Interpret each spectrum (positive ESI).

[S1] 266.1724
59.9827/2;95.0854/3 [C7H11+];123.0415/5 [C5H8NaO2+];179.1040/4 [C9H16NaO2+ (C4H9NO lost)];209.0786/10;220.1667/4 [C12H23NNaO+ (CH2O2 lost)];266.1725/100 [C13H25NNaO3+ precursor]
Interpretation: Best ion formula, uncertain: C13H25NNaO3+. This ion alone may not settle the call. Elutes at 8.1 min.

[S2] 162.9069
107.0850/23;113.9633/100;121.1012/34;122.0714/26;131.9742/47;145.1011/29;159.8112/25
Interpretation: Reads as inorganic or metal-containing ion. This scan alone may not settle the call. Elutes at 9.1 min.

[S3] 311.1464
80.0235/9;123.0417/52 [C5H8NaO2+];137.0576/9 [C6H10NaO2+];175.0338/24;179.0677/21 [C8H12NaO3+];181.0832/26 [C8H14NaO3+];193.0838/17 [C9H14NaO3+];237.1098/53 [C11H18NaO4+ (C3H6O2 lost)];253.1053/12 [C11H18NaO5+ (C3H6O lost)];311.1461/100 [C14H24NaO6+ precursor]
Interpretation: Likely formula C14H24O6 ([M+Na]+, ion C14H24NaO6+). Elutes at 10.5 min.

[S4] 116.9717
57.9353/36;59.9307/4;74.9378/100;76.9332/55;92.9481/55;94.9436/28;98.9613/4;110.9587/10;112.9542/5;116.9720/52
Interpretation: Reads as inorganic or metal-containing ion. Elutes at 11.9 min.

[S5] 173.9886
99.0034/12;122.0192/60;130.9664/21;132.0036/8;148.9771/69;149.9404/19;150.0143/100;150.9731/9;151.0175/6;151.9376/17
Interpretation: Reads as inorganic or metal-containing ion. Elutes at 12.2 min.

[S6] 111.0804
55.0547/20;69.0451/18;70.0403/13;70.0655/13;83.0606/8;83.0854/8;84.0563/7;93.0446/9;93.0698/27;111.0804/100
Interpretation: Losses from the precursor: H2O to 93.0698, CO to 83.0854. Fragments with one fitting formula: 93.0698 C7H9+, 83.0854 C6H11+, 83.0606 C4H7N2+, 70.0655 C4H8N+, 70.0403 C2H4N3+, 69.0451 C3H5N2+, 55.0547 C4H7+. Commonly read as 70.0655 (proline immonium), though other structures fit. Elutes at 10.6 min.

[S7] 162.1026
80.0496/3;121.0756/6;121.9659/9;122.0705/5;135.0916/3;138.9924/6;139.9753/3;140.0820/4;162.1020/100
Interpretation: The ion is C9H12N3+. This scan alone may not settle the call. Elutes at 11.8 min.

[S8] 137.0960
67.0547/7 [C5H7+ (C4H6O lost)];95.0855/23 [C7H11+ (C2H2O lost)];109.1012/19 [C8H13+ (CO lost)];137.0961/100 [C9H13O+ precursor]
Interpretation: Likely formula C9H12O ([M+H]+, ion C9H13O+). Elutes at 10.7 min.
Chance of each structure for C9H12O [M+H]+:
  5-methylidene-4-propylcyclopent-2-en-1-one, C=C1C(=O)C=CC1CCC: 0.37
  spiro[oxirane-2,8'-tricyclo[3.2.1.02,4]octane], C1C2C1C1CCC2C12CO2: 0.12
  spiro[2.5]oct-7-ene-7-carbaldehyde, O=CC1=CC2(CCC1)CC2: 0.07
  not listed: 0.44

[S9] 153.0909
52.9214/12;93.0699/35 [C7H9+ (C2H4O2 lost)];95.0492/21 [C6H7O+ (C3H6O lost)];111.0805/100 [C7H11O+ (C2H2O lost)];153.0904/20 [C9H13O2+ precursor]
Interpretation: Likely formula C9H12O2 ([M+H]+, ion C9H13O2+). Elutes at 10.4 min.

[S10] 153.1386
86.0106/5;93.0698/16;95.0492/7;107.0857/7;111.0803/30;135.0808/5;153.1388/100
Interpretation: Best ion formula, uncertain: C9H17N2+. Elutes at 10.8 min.

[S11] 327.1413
89.0597/37 [C4H9O2+];123.0417/100 [C5H8NaO2+];132.9872/44;137.0572/77 [C6H10NaO2+];181.0835/31 [C8H14NaO3+];191.0293/96;195.0988/28 [C9H16NaO3+];197.0787/70 [C8H14NaO4+];269.1347/28;327.1416/60 [C14H24NaO7+ precursor]
Interpretation: Best ion formula, uncertain: C14H24NaO7+. Elutes at 11.8 min.

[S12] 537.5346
161.2005/6;226.1367/7;281.2961/32 [C18H37N2+];282.2788/100 [C18H36NO+];283.2838/9;299.3048/32 [C18H39N2O+];304.9949/6;450.0576/7;500.6124/6;537.5323/10 [C34H69N2O2+ precursor]
Interpretation: [M+H]+ of C34H68N2O2; a weak lead is N-[2-(hexadecanoylamino)ethyl]hexadecanamide, CCCCCCCCCCCCCCCC(=O)NCCNC(=O)CCCCCCCCCCCCCCC or something close to it. Elutes at 11.3 min.
Chance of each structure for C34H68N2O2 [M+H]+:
  N-[2-(hexadecanoylamino)ethyl]hexadecanamide, CCCCCCCCCCCCCCCC(=O)NCCNC(=O)CCCCCCCCCCCCCCC: 0.67
  not listed: 0.33

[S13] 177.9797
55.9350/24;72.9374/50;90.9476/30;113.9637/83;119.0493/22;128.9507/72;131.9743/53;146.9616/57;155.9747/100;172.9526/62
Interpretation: Reads as inorganic or metal-containing ion. Elutes at 12.0 min.

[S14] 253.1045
109.0654/16 [C7H9O+];109.1011/16 [C8H13+];123.0415/72 [C5H8NaO2+];133.8948/15;137.0576/24 [C6H10NaO2+];179.0681/44 [C8H12NaO3+ (C3H6O2 lost)];181.0819/14;193.0833/21 [C9H14NaO3+ (C2H4O2 lost)];195.1002/60 [C9H16NaO3+ (C2H2O2 lost)];253.1045/100 [C11H18NaO5+ precursor]
Interpretation: Best ion formula, uncertain: C11H18NaO5+. Elutes at 8.1 min.

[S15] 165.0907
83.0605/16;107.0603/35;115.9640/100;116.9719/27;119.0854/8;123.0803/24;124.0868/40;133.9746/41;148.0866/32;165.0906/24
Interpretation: Likely formula C10H12O2 ([M+H]+, ion C10H13O2+). Much of the strong signal is not assigned to this ion. Elutes at 8.3 min.

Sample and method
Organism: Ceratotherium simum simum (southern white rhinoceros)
MS platform: Q Exactive
Health: healthy
Material: feces
Setting: zoo
Sex: female
Extract: methanol-water (1:1)
Latitude and longitude as deposited: 32.88 N, 117.23 W
Method: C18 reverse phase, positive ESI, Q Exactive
Study: SD Zoo - Rhino fecal samples 2019
